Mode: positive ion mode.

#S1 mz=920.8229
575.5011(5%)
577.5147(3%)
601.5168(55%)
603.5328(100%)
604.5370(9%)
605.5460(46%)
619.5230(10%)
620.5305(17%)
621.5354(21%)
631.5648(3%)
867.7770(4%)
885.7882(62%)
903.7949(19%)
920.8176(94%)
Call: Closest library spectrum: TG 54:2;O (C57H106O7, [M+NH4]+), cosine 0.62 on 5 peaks; too weak to name it. Formula: undetermined. Neutral losses: H2O + NH3 to 885.7882. Elutes at 581 s.

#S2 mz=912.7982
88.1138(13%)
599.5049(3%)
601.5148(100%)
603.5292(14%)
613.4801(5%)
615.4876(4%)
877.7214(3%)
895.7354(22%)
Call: Best ion formula, uncertain: C58H106NO6+. The call may need more than this one scan. Elutes at 586 s.

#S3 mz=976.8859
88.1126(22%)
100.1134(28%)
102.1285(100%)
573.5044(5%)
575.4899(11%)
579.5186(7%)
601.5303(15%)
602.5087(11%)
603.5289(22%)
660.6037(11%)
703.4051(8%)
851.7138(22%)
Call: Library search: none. Formula: undetermined. Low-mass fragments fit 102.1285 C6H16N+, 88.1126 C5H14N+. Elutes at 586 s.

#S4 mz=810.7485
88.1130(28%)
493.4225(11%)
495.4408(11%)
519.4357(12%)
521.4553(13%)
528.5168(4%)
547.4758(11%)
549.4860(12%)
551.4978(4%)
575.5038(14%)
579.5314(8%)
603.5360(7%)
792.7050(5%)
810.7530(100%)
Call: Composition C50H100NO6+; not identified further. Elutes at 588 s.

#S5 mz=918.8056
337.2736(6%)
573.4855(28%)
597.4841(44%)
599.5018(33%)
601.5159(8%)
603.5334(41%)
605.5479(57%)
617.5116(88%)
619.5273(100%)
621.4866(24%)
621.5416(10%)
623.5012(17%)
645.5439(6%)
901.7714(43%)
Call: Best ion formula, uncertain: C57H108NO7+. Elutes at 588 s.
Fragment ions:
  m/z 337.2736 C21H37O3+
  m/z 573.4855 C37H65O4+
  m/z 603.5334 C39H71O4+
  m/z 605.5479 C39H73O4+
  m/z 617.5116 C39H69O5+
  m/z 619.5273 C39H71O5+
  m/z 645.5439 C41H73O5+

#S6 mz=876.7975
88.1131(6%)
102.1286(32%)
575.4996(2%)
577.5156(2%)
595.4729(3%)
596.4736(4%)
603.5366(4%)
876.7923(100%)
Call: Best ion formula, uncertain: C55H106NO6+. Class: Glycerolipids. A better scan would help confirm this. Elutes at 593 s.
Fragment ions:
  m/z 603.5366 C39H71O4+
  m/z 876.7923 C55H106NO6+ (precursor)

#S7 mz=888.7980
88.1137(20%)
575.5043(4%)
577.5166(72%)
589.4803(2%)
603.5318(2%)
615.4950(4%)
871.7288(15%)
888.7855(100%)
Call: Best ion formula, uncertain: C56H106NO6+. The call may need more than this one scan. Elutes at 596 s.
Fragment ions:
  m/z 575.5043 C37H67O4+
  m/z 577.5166 C37H69O4+

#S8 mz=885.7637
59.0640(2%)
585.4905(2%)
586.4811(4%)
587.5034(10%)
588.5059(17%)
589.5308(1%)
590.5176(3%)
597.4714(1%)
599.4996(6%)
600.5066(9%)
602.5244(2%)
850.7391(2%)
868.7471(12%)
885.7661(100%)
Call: Best ion formula, uncertain: C55H101N2O6+. This ion alone may not settle the call. Elutes at 598 s.
Fragment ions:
  m/z 585.4905 C38H65O4+
  m/z 586.4811 C37H64NO4+
  m/z 587.5034 C38H67O4+
  m/z 589.5308 C37H69N2O3+
  m/z 590.5176 C37H68NO4+
  m/z 599.4996 C34H67N2O6+
  m/z 885.7661 C55H101N2O6+ (precursor)

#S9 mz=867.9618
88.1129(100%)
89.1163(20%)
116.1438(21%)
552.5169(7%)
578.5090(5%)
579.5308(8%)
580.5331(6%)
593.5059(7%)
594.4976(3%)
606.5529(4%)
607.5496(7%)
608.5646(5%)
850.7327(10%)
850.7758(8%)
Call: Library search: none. Formula: undetermined. Low-mass fragments fit 116.1438 C7H18N+, 88.1129 C5H14N+. Elutes at 600 s.

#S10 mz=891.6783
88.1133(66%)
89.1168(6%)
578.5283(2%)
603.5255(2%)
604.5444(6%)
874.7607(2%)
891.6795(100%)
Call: Composition C55H96KO6+; not identified further. This ion alone may not settle the call. Elutes at 600 s.

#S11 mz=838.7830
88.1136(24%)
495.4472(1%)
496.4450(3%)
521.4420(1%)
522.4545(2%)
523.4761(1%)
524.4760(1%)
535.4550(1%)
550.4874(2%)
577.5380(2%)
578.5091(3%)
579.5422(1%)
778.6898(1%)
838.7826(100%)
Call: Best ion formula, uncertain: C52H104NO6+. A better scan would help confirm this. Elutes at 602 s.

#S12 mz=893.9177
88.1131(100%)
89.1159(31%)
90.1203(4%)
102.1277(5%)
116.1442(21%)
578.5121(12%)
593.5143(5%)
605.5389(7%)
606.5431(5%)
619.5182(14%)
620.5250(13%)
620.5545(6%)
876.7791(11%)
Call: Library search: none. Formula: undetermined. Low-mass fragments fit 116.1442 C7H18N+, 102.1277 C6H16N+. Elutes at 603 s.

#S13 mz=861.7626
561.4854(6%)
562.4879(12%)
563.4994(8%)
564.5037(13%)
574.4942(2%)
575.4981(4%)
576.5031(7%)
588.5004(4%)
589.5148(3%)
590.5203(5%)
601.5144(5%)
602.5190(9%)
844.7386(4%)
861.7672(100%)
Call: Composition C53H101N2O6+; not identified further. This ion alone may not settle the call. Elutes at 606 s.

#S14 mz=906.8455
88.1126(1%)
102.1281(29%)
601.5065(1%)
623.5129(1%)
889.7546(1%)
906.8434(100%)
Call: Best ion formula, uncertain: C57H112NO6+. Class: Glycerolipids. Elutes at 618 s.

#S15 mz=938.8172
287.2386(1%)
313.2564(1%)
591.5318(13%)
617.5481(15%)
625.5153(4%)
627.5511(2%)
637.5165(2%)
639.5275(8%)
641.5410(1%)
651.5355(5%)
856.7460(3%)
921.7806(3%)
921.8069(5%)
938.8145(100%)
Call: Best ion formula, uncertain: C60H108NO6+. A better scan would help confirm this. Elutes at 628 s.

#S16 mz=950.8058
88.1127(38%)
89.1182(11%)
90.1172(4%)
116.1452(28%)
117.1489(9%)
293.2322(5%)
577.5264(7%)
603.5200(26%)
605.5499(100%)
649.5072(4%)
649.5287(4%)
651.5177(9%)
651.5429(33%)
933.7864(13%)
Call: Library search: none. Formula: undetermined. Neutral losses: NH3 to 933.7864. Low-mass fragments fit 88.1127 C5H14N+. Elutes at 631 s.

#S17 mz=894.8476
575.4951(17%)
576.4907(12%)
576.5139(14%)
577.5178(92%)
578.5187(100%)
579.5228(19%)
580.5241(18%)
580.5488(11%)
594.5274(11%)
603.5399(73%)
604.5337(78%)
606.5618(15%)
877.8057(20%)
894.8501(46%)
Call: Composition C56H112NO6+; not identified further. A better scan would help confirm this. Much of the strong signal is not assigned to this ion. Elutes at 634 s.

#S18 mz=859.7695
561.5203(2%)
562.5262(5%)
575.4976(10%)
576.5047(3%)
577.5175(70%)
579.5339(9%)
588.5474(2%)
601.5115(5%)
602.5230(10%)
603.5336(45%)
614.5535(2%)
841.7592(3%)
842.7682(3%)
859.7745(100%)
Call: Best ion formula, uncertain: C55H103O6+. This ion alone may not settle the call. Elutes at 635 s.
Fragment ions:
  m/z 577.5175 C37H69O4+
  m/z 579.5339 C37H71O4+
  m/z 603.5336 C39H71O4+
  m/z 859.7745 C55H103O6+ (precursor)

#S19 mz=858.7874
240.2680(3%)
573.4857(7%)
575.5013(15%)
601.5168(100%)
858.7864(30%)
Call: Best ion formula, uncertain: C55H104NO5+. Elutes at 641 s.
Fragment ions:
  m/z 573.4857 C37H65O4+
  m/z 575.5013 C37H67O4+
  m/z 601.5168 C39H69O4+
  m/z 858.7864 C55H104NO5+ (precursor)

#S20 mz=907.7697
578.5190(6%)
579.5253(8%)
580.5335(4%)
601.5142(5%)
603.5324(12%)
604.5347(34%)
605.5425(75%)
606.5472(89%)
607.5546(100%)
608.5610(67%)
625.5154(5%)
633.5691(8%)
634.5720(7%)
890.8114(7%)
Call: Composition C57H104NaO6+; not identified further. This ion alone may not settle the call. Elutes at 641 s.

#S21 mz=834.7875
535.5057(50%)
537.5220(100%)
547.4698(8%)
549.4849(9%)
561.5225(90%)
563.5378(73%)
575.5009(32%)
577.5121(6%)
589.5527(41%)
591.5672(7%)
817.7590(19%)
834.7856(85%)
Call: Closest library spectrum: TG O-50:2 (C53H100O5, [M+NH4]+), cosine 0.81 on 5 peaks; too weak to name it. Formula: undetermined. Elutes at 643 s.

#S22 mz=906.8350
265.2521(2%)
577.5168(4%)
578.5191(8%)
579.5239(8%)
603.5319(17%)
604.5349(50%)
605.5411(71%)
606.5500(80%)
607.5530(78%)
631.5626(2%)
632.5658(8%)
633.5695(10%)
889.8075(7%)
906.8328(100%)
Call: Best ion formula, uncertain: C57H110NO6+. Class: Glycerolipids. What was isolated is the M+2 isotope of that ion. Elutes at 646 s.

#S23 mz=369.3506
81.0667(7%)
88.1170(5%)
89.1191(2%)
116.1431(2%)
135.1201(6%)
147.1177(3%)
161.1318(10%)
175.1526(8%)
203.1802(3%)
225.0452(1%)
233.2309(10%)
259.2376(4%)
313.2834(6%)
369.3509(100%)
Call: Best ion formula, uncertain: C27H45+. Elutes at 660 s.

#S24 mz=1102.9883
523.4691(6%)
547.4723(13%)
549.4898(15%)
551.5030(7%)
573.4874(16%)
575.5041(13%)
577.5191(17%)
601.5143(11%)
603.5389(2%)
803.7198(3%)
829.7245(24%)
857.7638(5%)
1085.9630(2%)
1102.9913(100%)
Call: Best ion formula, uncertain: C69H132NO8+. Elutes at 668 s.

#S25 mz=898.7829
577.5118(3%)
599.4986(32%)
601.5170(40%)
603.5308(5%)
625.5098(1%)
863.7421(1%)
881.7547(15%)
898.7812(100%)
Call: Composition C57H104NO6+; not identified further. A better scan would help confirm this. Elutes at 669 s.

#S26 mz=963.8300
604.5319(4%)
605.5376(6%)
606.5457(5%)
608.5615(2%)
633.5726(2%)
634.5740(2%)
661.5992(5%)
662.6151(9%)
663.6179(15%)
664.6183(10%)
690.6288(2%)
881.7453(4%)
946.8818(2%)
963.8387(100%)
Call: Composition C61H112NaO6+; not identified further. This ion alone may not settle the call. Elutes at 670 s.

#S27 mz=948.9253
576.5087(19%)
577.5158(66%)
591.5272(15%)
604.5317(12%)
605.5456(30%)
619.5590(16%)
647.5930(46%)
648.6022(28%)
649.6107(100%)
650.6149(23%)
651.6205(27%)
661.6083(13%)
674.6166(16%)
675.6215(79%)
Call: Best ion formula, uncertain: C61H122NO5+. The call may need more than this one scan. Elutes at 672 s.

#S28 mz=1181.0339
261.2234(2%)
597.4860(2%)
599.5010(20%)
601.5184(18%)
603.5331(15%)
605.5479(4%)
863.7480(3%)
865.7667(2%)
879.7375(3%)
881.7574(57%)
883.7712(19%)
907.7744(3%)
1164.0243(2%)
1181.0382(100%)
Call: Best ion formula, uncertain: C75H138NO8+. Class: Glycerolipids. Elutes at 673 s.
Fragment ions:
  m/z 863.7480 C57H99O5+
  m/z 881.7574 C57H101O6+
  m/z 883.7712 C57H103O6+
  m/z 907.7744 C59H103O6+
  m/z 1181.0382 C75H138NO8+ (precursor)

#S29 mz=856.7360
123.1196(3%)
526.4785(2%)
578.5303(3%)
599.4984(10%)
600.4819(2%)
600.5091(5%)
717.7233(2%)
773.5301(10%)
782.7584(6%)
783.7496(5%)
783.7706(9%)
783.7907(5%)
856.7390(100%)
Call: Composition C54H98NO6+; not identified further. Elutes at 674 s.

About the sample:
Sample origin: Homo sapiens
Study design: Study of how chronic exercise training and an acute exercise session affect metabolic risk factors and adipose tissue in overweight adults. Adipose tissue was sampled before and one hour after a 1 h exercise session. Pooled plasma, lipid standards and experiment pools serve as controls.
Sample: method: QTOF positive mode; material: subcutaneous adipose tissue; treatment: one hour after acute exercise
Project: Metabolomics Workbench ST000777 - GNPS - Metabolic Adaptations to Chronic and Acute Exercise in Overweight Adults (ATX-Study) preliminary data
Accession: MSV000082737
